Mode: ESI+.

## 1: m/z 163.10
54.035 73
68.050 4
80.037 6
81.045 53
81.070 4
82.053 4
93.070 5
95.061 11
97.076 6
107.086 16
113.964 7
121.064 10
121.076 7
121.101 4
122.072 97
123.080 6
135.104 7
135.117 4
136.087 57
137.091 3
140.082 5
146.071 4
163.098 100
Low-mass fragments fit 123.080 C8H11O+, 122.072 C6H8N3+, 107.086 C8H11+, 95.061 C5H7N2+, 81.045 C4H5N2+. tR 9.9 min.

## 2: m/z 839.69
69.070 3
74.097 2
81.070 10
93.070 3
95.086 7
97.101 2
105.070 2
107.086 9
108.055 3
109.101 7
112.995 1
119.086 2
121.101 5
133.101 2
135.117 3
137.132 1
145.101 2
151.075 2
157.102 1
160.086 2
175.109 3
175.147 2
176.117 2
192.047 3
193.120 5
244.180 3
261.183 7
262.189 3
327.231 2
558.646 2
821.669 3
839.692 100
Low-mass fragments fit 109.101 C8H13+, 107.086 C8H11+, 95.086 C7H11+, 81.070 C6H9+, 69.070 C5H9+. tR 9.9 min.

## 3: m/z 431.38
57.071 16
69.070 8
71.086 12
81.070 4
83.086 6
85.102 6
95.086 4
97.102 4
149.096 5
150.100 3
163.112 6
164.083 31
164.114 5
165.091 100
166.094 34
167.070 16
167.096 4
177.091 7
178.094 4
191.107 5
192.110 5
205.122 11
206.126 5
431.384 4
Low-mass fragments fit 163.112 C11H15O+, 85.102 C6H13+, 83.086 C6H11+, 71.086 C5H11+, 69.070 C5H9+. tR 9.9 min.

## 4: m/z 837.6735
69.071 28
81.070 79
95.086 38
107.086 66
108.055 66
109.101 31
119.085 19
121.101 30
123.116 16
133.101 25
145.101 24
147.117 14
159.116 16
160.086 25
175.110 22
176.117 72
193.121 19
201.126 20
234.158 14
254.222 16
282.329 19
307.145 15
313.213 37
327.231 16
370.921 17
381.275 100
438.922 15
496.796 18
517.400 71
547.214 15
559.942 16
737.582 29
Low-mass fragments fit 145.101 C11H13+, 109.101 C8H13+, 107.086 C8H11+, 95.086 C7H11+, 81.070 C6H9+. tR 9.9 min.

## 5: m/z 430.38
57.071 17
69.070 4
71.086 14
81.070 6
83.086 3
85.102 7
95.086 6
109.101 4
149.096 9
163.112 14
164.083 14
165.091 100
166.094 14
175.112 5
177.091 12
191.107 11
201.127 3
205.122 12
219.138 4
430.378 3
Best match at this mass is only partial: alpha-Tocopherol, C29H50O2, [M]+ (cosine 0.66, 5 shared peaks). Low-mass fragments fit 163.112 C11H15O+, 149.096 C10H13O+, 95.086 C7H11+, 85.102 C6H13+, 71.086 C5H11+. tR 9.9 min.

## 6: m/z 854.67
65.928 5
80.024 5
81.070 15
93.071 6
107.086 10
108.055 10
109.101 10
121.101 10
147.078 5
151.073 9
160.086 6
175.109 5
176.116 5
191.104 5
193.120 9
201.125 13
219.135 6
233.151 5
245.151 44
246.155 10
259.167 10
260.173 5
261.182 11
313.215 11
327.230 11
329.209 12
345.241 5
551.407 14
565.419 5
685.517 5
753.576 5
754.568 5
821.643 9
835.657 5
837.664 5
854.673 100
Low-mass fragments fit 109.101 C8H13+, 107.086 C8H11+, 81.070 C6H9+. tR 9.9 min.

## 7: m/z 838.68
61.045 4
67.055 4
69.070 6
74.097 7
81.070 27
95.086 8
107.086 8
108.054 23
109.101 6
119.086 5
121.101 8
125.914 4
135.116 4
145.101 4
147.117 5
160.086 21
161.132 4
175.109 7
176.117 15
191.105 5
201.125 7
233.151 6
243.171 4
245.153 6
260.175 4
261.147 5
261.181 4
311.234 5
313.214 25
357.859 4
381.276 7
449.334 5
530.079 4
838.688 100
Low-mass fragments fit 109.101 C8H13+, 107.086 C8H11+, 95.086 C7H11+, 81.070 C6H9+, 74.097 C4H12N+. tR 9.9 min.

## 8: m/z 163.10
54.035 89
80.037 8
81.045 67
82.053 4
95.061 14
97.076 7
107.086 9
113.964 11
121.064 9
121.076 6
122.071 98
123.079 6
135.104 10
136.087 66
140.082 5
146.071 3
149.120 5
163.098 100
Low-mass fragments fit 107.086 C8H11+, 95.061 C5H7N2+, 81.045 C4H5N2+. tR 9.9 min.

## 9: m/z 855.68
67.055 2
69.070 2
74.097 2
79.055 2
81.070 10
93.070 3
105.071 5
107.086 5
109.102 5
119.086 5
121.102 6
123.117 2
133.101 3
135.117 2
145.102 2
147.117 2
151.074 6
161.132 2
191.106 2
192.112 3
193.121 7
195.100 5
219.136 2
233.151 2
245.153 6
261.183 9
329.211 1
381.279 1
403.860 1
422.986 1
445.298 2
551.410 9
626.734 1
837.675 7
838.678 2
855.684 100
Low-mass fragments fit 119.086 C9H11+, 109.102 C8H13+, 107.086 C8H11+, 93.070 C7H9+, 81.070 C6H9+. tR 9.9 min.

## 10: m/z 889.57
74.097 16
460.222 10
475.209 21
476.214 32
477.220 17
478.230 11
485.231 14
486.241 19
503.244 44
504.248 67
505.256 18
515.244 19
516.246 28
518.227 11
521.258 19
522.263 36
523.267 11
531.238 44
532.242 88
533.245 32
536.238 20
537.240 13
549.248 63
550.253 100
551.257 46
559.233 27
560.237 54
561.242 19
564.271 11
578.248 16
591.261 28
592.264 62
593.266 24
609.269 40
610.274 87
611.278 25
Low-mass fragments fit 74.097 C4H12N+. tR 9.9 min.

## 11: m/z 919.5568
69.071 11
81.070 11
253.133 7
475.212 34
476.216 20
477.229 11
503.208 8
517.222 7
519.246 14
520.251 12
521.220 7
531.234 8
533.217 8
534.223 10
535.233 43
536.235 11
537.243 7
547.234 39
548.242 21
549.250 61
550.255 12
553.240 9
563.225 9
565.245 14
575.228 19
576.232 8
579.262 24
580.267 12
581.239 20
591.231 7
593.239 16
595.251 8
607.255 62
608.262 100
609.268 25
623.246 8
Low-mass fragments fit 81.070 C6H9+. tR 9.9 min.

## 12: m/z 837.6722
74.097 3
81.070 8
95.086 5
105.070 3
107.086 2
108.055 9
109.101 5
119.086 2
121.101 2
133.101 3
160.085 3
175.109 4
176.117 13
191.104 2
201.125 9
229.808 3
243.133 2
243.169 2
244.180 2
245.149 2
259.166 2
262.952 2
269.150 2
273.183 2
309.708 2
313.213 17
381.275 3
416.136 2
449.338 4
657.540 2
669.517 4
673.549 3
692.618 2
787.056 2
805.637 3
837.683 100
Low-mass fragments fit 109.101 C8H13+, 105.070 C8H9+, 95.086 C7H11+, 81.070 C6H9+, 74.097 C4H12N+. tR 9.9 min.

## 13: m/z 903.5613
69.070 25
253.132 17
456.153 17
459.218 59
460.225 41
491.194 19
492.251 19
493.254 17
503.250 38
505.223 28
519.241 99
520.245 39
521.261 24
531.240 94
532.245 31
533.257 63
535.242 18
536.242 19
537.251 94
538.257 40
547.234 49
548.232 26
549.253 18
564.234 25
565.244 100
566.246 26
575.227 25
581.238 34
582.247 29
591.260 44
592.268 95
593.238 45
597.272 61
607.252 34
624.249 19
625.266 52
Low-mass fragments fit 69.070 C5H9+. tR 10.0 min.

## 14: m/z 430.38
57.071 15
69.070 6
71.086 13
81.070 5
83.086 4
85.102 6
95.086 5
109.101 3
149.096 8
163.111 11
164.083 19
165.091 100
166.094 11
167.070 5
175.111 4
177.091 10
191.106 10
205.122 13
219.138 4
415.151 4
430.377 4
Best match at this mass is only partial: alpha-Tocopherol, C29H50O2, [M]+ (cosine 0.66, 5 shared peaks). Low-mass fragments fit 163.111 C11H15O+, 149.096 C10H13O+, 85.102 C6H13+, 71.086 C5H11+, 69.070 C5H9+. tR 10.0 min.

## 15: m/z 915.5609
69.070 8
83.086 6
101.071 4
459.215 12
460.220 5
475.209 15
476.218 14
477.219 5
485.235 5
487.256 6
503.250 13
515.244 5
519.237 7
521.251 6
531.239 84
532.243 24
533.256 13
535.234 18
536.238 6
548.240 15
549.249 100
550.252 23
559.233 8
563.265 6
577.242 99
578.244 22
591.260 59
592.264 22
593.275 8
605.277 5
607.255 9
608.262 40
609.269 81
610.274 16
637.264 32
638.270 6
Low-mass fragments fit 83.086 C6H11+, 69.070 C5H9+. tR 10.0 min.

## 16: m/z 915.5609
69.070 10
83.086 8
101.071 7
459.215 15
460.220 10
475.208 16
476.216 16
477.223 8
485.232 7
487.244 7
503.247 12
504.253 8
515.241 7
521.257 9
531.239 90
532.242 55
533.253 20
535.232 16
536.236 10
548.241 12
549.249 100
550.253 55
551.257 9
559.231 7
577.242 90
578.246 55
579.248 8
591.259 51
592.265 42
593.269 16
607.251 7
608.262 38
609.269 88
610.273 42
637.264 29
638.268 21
Low-mass fragments fit 101.071 C4H9N2O+, 83.086 C6H11+, 69.070 C5H9+. tR 10.0 min.

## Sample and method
Sample origin: Euphorbiaceae
Acquired on: Q-Exactive Plus
Preparation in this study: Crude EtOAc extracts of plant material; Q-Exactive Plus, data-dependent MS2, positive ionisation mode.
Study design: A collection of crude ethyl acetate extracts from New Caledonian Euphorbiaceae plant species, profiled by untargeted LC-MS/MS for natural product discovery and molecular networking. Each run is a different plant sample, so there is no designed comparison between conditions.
Method: Q-Exactive Plus, ddMS2, positive mode
Extract: ethyl acetate
Setting: New Caledonia
Material: plant crude extract
Dataset: New Caledonian Euphorbiaceae part1
